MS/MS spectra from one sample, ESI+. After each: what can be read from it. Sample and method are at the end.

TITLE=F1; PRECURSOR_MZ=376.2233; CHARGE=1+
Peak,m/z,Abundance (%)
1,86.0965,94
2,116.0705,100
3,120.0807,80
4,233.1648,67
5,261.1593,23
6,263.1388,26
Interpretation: Tentatively Leu-Phe-Pro, CC(C)CC(N)C(=O)NC(Cc1ccccc1)C(=O)N1CCCC1C(=O)O or a related isomer (C20H29N3O4, [M+H]+). (p = 0.52). Observed at 2.4 min.
Peak formulas, by exact mass: 86.0965 = C5H12N+; 116.0705 = C5H10NO2+; 120.0807 = C8H10N+; 233.1648 = C14H21N2O+; 261.1593 = C15H21N2O2+; 263.1388 = C14H19N2O3+
Chance of each structure for C20H29N3O4 [M+H]+: Leu-Phe-Pro, CC(C)CC(N)C(=O)NC(Cc1ccccc1)C(=O)N1CCCC1C(=O)O 25%; Ile-Phe-Pro, CCC(C)C(N)C(=O)NC(Cc1ccccc1)C(=O)N1CCCC1C(=O)O 9%; Phe-Leu-Pro, CC(C)CC(NC(=O)C(N)Cc1ccccc1)C(=O)N1CCCC1C(=O)O 4%; Phe-Ile-Pro, CCC(C)C(NC(=O)C(N)Cc1ccccc1)C(=O)N1CCCC1C(=O)O 4%; not listed 58%

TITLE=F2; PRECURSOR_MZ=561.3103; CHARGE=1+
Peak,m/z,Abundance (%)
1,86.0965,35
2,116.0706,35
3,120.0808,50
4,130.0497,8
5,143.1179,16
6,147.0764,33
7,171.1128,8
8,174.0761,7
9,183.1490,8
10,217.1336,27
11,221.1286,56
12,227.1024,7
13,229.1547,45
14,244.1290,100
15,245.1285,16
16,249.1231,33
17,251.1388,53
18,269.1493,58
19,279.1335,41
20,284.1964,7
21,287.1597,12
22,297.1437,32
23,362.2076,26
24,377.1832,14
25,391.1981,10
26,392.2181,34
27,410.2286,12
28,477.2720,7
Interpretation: Low-mass fragments fit 147.0764 C5H11N2O3+, 130.0497 C5H8NO3+, 120.0808 C8H10N+, 116.0706 C5H10NO2+, 86.0965 C5H12N+. Possible markers: 120.0808 (phenylalanine immonium), 86.0965 (leucine or isoleucine immonium). Formula: undetermined. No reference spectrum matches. Observed at 2.4 min.

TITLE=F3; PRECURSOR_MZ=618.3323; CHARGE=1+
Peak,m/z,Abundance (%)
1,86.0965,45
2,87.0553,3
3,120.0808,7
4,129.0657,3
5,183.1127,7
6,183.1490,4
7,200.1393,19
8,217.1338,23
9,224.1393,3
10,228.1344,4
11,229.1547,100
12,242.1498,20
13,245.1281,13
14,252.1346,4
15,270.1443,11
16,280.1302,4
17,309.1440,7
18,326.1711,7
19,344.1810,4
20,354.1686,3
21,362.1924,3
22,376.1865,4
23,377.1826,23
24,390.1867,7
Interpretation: Low-mass fragments fit 120.0808 C8H10N+, 86.0965 C5H12N+. Possible markers: 86.0965 (leucine or isoleucine immonium). Formula: undetermined. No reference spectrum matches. Observed at 2.5 min.

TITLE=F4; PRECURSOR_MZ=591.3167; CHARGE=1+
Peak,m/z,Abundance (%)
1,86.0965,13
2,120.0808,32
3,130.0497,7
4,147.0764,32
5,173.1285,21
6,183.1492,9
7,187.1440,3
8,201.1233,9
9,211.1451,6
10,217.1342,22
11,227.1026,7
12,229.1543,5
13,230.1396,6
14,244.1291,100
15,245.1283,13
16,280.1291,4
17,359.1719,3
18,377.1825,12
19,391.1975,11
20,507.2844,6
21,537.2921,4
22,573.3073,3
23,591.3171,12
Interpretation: Best ion formula, uncertain: C28H43N6O8+. A better scan would help confirm this. (p = 0.57). Observed at 2.4 min.
Peak formulas, by exact mass: 86.0965 = C5H12N+; 120.0808 = C8H10N+; 130.0497 = C5H8NO3+; 147.0764 = C5H11N2O3+; 173.1285 = C8H17N2O2+; 183.1492 = C10H19N2O+; 201.1233 = C9H17N2O3+; 211.1451 = C11H19N2O2+; 217.1342 = C13H17N2O+; 229.1543 = C11H21N2O3+; 244.1291 = C10H18N3O4+; 245.1283 = C14H17N2O2+; 377.1825 = C18H25N4O5+; 391.1975 = C19H27N4O5+; 591.3171 = precursor

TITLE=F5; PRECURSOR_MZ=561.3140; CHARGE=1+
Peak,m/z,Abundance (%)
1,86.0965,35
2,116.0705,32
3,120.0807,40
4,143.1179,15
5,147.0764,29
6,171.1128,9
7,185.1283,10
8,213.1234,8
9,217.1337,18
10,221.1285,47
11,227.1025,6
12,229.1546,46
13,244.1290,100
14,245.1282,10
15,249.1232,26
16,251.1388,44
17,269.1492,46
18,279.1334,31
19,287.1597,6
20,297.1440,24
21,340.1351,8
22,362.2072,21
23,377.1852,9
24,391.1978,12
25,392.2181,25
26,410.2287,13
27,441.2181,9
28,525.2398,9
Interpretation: Low-mass fragments fit 147.0764 C5H11N2O3+, 120.0807 C8H10N+, 116.0705 C5H10NO2+, 86.0965 C5H12N+. Possible markers: 120.0807 (phenylalanine immonium), 86.0965 (leucine or isoleucine immonium). Formula: undetermined. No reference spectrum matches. Observed at 2.5 min.

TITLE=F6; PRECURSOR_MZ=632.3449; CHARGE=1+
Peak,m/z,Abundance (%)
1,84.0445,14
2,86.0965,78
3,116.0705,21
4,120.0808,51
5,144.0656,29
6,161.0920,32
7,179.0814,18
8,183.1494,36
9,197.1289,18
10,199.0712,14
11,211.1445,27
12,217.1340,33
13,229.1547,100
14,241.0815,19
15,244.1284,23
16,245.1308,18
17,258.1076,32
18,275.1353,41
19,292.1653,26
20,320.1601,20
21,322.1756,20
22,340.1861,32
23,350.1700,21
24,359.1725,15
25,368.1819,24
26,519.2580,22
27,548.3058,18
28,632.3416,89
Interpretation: Low-mass fragments fit 161.0920 C6H13N2O3+, 144.0656 C6H10NO3+, 120.0808 C8H10N+, 116.0705 C5H10NO2+, 86.0965 C5H12N+, 84.0445 C4H6NO+. Possible markers: 120.0808 (phenylalanine immonium), 86.0965 (leucine or isoleucine immonium). Formula: undetermined. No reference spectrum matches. Observed at 2.4 min.

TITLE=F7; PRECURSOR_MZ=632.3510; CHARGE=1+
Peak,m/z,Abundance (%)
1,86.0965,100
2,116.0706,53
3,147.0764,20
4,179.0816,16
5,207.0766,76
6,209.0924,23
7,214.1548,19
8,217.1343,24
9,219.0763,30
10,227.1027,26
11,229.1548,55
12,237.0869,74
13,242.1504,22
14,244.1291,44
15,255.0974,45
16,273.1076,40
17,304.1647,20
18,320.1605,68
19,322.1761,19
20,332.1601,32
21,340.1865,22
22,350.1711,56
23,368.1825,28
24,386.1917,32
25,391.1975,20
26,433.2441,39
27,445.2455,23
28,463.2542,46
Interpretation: Ion C28H50N5O11+, likely [M+H]+ of C28H49N5O11; structure open. A better scan would help confirm this. (p = 0.74). Observed at 2.4 min.
Peak formulas, by exact mass: 86.0965 = C5H12N+; 116.0706 = C5H10NO2+; 147.0764 = C5H11N2O3+; 179.0816 = C9H11N2O2+; 207.0766 = C10H11N2O3+; 209.0924 = C10H13N2O3+; 214.1548 = C10H20N3O2+; 217.1343 = C13H17N2O+; 219.0763 = C11H11N2O3+; 227.1027 = C10H15N2O4+; 229.1548 = C11H21N2O3+; 237.0869 = C11H13N2O4+; 242.1504 = C11H20N3O3+; 244.1291 = C10H18N3O4+; 255.0974 = C11H15N2O5+; 273.1076 = C11H17N2O6+; 304.1647 = C16H22N3O3+; 320.1605 = C16H22N3O4+; 322.1761 = C16H24N3O4+; 332.1601 = C17H22N3O4+; 340.1865 = C16H26N3O5+; 350.1711 = C17H24N3O5+; 368.1825 = C17H26N3O6+; 386.1917 = C17H28N3O7+; 391.1975 = C18H31O9+; 433.2441 = C21H37O9+; 463.2542 = C22H39O10+

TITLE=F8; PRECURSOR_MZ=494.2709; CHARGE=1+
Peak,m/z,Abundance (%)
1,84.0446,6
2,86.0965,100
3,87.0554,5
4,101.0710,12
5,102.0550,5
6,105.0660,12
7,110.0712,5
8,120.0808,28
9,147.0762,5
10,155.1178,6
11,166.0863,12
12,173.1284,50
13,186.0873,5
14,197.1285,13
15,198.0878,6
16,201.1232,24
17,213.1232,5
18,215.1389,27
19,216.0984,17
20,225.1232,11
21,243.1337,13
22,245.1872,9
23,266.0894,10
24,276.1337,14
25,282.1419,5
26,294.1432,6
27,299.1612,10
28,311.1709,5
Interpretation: Ion C21H40N3O10+, likely [M+H]+ of C21H39N3O10; structure open. A better scan would help confirm this. (p = 0.77). Observed at 2.4 min.
Peak formulas, by exact mass: 84.0446 = C4H6NO+; 86.0965 = C5H12N+; 87.0554 = C3H7N2O+; 101.0710 = C4H9N2O+; 102.0550 = C4H8NO2+; 105.0660 = C3H9N2O2+; 110.0712 = C5H8N3+; 120.0808 = C8H10N+; 147.0762 = C5H11N2O3+; 155.1178 = C8H15N2O+; 166.0863 = C9H12NO2+; 173.1284 = C8H17N2O2+; 186.0873 = C7H12N3O3+; 197.1285 = C10H17N2O2+; 198.0878 = C8H12N3O3+; 201.1232 = C9H17N2O3+; 213.1232 = C10H17N2O3+; 215.1389 = C10H19N2O3+; 216.0984 = C8H14N3O4+; 225.1232 = C11H17N2O3+; 243.1337 = C11H19N2O4+; 245.1872 = C12H25N2O3+; 299.1612 = C14H23N2O5+; 311.1709 = C13H27O8+

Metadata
Species: Zea mays, Bacillus subtilis
Mass spectrometer: Q-Exactive
Study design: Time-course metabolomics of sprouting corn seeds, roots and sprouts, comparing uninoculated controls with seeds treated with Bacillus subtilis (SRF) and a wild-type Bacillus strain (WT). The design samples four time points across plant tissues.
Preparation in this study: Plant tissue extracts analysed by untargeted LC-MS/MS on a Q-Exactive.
Material: seed
Time: time point T1
Study: Corn Time Laps II
